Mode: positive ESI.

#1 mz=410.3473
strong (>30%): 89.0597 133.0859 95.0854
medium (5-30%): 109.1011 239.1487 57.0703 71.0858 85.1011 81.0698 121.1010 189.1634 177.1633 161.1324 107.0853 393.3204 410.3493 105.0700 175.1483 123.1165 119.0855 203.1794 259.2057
Ion formula probably C29H45O+. What was isolated is the M+1 isotope of that ion. Estimated probability 0.74. Retention 6.6 min.

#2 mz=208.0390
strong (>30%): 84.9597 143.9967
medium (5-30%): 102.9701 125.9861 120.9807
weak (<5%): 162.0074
Probably not a sample metabolite as such: calcium adduct ion, CaC7H10N3O2+. Estimated probability 0.80. Retention 6.6 min.

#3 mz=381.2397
strong (>30%): 169.0259 [C4H10O5P+] 112.9997 [CH6O4P+]
medium (5-30%): 97.1011 [C7H13+] 69.0701 [C5H9+] 83.0856 [C6H11+] 57.0338 [C3H5O+] 57.0702 [C4H9+] 71.0857 [C5H11+] 111.1165 [C8H15+]
weak (<5%): 55.0546 80.9478 95.0853 85.1012
Ion formula probably C18H38O6P+. Another ion of the same compound would help confirm this. Estimated probability 0.69. Retention 6.5 min.

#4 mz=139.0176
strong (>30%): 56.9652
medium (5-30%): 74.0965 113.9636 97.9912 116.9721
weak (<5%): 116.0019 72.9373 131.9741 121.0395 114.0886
Reads as inorganic or metal-containing ion. Estimated probability 0.80. Retention 6.5 min.

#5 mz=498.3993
strong (>30%): 89.0596 [C4H9O2+] 133.0858 [C6H13O3+]
medium (5-30%): 57.0704 [C4H9+] 85.1012 [C6H13+] 71.0858 [C5H11+] 177.1121 [C8H17O4+] 327.2011 [C14H31O8+] 90.9766 87.0441 [C4H7O2+] 481.3711 [C25H53O8+]
weak (<5%): 287.2567 226.9515 73.0649 169.8577 320.9800 99.1165 83.0116 55.0870
Tentatively CCCCCCCCCCCOCCOCCOCCOCCOCCOCCOCCO or a related isomer (C25H52O8, [M+NH4]+). Likely class: Organooxygen compounds. Estimated probability 0.69. Retention 6.6 min.
Possible structures for C25H52O8 [M+NH4]+ (probability): CCCCCCCCCCCOCCOCCOCCOCCOCCOCCOCCO: 69% | something else: 31%

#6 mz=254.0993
strong (>30%): 172.0967 [C8H14NO3+] 87.0441 [C4H7O2+]
medium (5-30%): 254.0989 [C10H17NNaO5+ precursor] 186.1121 [C9H16NO3+] 173.0999 101.0598 [C5H9O2+] 81.0700 [C6H9+]
weak (<5%): 194.0791 [C8H13NNaO3+] 95.0853 86.0601
[M+Na]+ of C10H17NO5; best candidate, uncertain: 2-[acetyl(2-acetyloxyethyl)amino]ethyl acetate, CC(=O)OCCN(CCOC(C)=O)C(C)=O. Likely class: Carboxylic acids and derivatives. Estimated probability 0.65. Retention 6.6 min.
Possible structures for C10H17NO5 [M+Na]+ (probability): 2-[acetyl(2-acetyloxyethyl)amino]ethyl acetate, CC(=O)OCCN(CCOC(C)=O)C(C)=O: 65% | something else: 35%

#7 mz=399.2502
strong (>30%): 199.0724 [C11H12NaO2+] 57.0702 [C4H9+] 215.1794 [C16H23+] 95.0853 [C7H11+] 83.0856 [C6H11+] 161.1323 [C12H17+] 101.0961 [C6H13O+] 109.1012 [C8H13+] 147.1163 [C11H15+] 135.1170 [C10H15+] 203.1785 [C15H23+] 189.1636 [C14H21+] 81.0699 [C6H9+] 55.0546 [C4H7+] 133.1009 [C10H13+] 399.2483 [C23H36NaO4+ precursor] 175.1478 [C13H19+] 107.0853 [C8H11+] 121.1009 [C9H13+] 149.1326 [C11H17+] 201.1633 [C15H21+] 243.2110 [C18H27+]
Ion formula probably C23H36NaO4+. Estimated probability 0.86. Retention 6.6 min.

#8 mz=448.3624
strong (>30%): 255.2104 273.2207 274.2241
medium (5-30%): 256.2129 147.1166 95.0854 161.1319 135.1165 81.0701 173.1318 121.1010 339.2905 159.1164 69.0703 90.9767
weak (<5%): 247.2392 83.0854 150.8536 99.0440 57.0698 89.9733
Composition C24H50NO6+; not identified further. This scan alone may not settle the call. Some main peaks are unassigned, so the spectrum may be mixed. Retention 6.5 min.

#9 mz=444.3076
strong (>30%): 199.0728 [C6H16O5P+] 299.1611 [C12H28O6P+] 57.0703 [C4H9+] 101.0960 [C6H13O+] 399.2512 [C18H40O7P+]
medium (5-30%): 83.0856 [C6H11+] 55.0547 [C4H7+] 143.0102 [C2H8O5P+] 98.9843 [H4O4P+]
weak (<5%): 97.0645 [C6H9O+] 121.1011 [C9H13+] 109.1010 [C8H13+] 95.0851 59.0496 107.0855 173.1332 159.1173 400.2545 300.1643 89.0594 124.9996 157.1006
Ion C20H47NO7P+, likely [M+NH4]+ of C20H43O7P; structure open. Likely class: Organic phosphoric acids and derivatives. Estimated probability 0.87. Retention 6.5 min.

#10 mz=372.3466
strong (>30%): 283.2623 [C18H35O2+] 90.9764 97.1010 [C7H13+] 69.0701 [C5H9+] 83.0855 [C6H11+] 95.0856 [C7H11+]
medium (5-30%): 372.3474 [C22H46NO3+ precursor] 81.0700 [C6H9+] 111.1170 [C8H15+] 109.1011 [C8H13+] 123.1167 [C9H15+] 319.3002 [C22H39O+] 57.0704 [C4H9+] 284.2661 135.1169 [C10H15+] 107.0857 [C8H11+] 71.0858 [C5H11+] 55.0548 [C4H7+] 67.0545 [C5H7+] 147.1173 [C11H15+] 301.2880 [C22H37+] 85.1014 [C6H13+]
Ion C22H46NO3+, likely [M+NH4]+ of C22H42O3; structure open. Estimated probability 0.71. Retention 6.6 min.
Possible structures for C22H42O3 [M+NH4]+ (probability): 6-heptadecyl-4-hydroxyoxan-2-one, CCCCCCCCCCCCCCCCCC1CC(O)CC(=O)O1: 10% | something else: 90%

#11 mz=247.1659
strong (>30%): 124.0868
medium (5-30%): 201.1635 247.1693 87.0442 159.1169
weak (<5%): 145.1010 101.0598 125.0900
Ion formula probably C16H23O2+. Retention 6.6 min.

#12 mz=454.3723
strong (>30%): 89.0596 [C4H9O2+] 133.0858 [C6H13O3+]
medium (5-30%): 283.1749 [C12H27O7+] 57.0704 [C4H9+] 162.0221 59.0495 [C3H7O+] 177.1119 [C8H17O4+] 85.1012 [C6H13+] 71.0858 [C5H11+] 437.3450 [C23H49O7+] 95.0853 [C7H11+]
weak (<5%): 109.1011 [C8H13+] 164.0170 163.0253 117.0906 74.0060 90.9770 80.9477 342.6939 107.0850 99.1174 387.2750
Tentatively CCCCCCCCCCCOCCOCCOCCOCCOCCOCCO or a related isomer (C23H48O7, [M+NH4]+). Likely class: Organooxygen compounds. Estimated probability 0.65. Retention 6.6 min.
Possible structures for C23H48O7 [M+NH4]+ (probability): CCCCCCCCCCCOCCOCCOCCOCCOCCOCCO: 65% | something else: 35%

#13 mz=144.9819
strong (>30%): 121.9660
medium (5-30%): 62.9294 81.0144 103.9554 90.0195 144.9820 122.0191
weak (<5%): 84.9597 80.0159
Reads as inorganic or metal-containing ion. Estimated probability 0.80. Retention 6.5 min.

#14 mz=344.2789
strong (>30%): 163.0749 [C10H11O2+] 105.0336 [C7H5O+] 164.0783 109.1012 [C8H13+] 81.0700 [C6H9+] 95.0855 [C7H11+] 277.2153 [C18H29O2+]
medium (5-30%): 93.0698 [C7H9+] 106.0367 139.1116 [C9H15O+] 105.0696 [C8H9+] 89.0596 83.0857 [C6H11+] 121.1012 [C9H13+] 149.1323 [C11H17+] 67.0544 [C5H7+] 133.1011 [C10H13+] 175.1484 [C13H19+] 259.2041 71.0857 [C5H11+] 256.8822 107.0850 [C8H11+]
Composition C19H38NO4+; not identified further. This scan alone may not settle the call. Estimated probability 0.98. Retention 6.5 min.

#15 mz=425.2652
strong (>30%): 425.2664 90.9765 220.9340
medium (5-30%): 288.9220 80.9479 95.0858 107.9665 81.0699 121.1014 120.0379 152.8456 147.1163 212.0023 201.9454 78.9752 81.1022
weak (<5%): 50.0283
Composition C25H38NaO4+; not identified further. This scan alone may not settle the call. Some main peaks are unassigned, so the spectrum may be mixed. Retention 6.5 min.

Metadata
Organism or sample type: Mus musculus
Acquired on: Q Exactive
Preparation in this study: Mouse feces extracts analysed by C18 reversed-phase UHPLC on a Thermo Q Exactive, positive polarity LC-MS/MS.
Run details: medium: normal chow diet; material: feces; genotype: wild type
Dataset: SEED - Fpr1
Tags: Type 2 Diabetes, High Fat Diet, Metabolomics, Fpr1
